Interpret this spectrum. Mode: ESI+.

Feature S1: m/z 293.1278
293.1287: 899 precursor; 265.1326: 54; 265.1016: 32; 248.1060: 37; 199.0867: 1000 C12H11N2O+; 182.0832: 57; 172.0742: 62; 172.0388: 40; 171.0909: 50; 170.0602: 35; 160.1328: 44; 158.0589: 48; 146.0592: 38; 146.0237: 121; 144.0804: 48 C10H10N+; 130.0657: 32; 121.0646: 82 C8H9O+; 105.0701: 54 C8H9+; 93.0705: 33; 91.0542: 52 C7H7+; 75.1002: 40; 74.0971: 182
Result: Tentative composition C18H17N2O2+. It comes off at 2.8 min.

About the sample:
Species: Bacillus subtilis
Study design: Bacillus subtilis was exposed to the antibiotics sulfamethoxazole and sulfadimethoxine and the pesticide asulam to look for biotransformation products. Chemical proportionality analysis was used to link parent compounds to their metabolites. Controls without xenobiotic were run alongside.
Treatment: sulfadimethoxine
Data set: ChemProp2-Xenobiotic Metabolism
Repository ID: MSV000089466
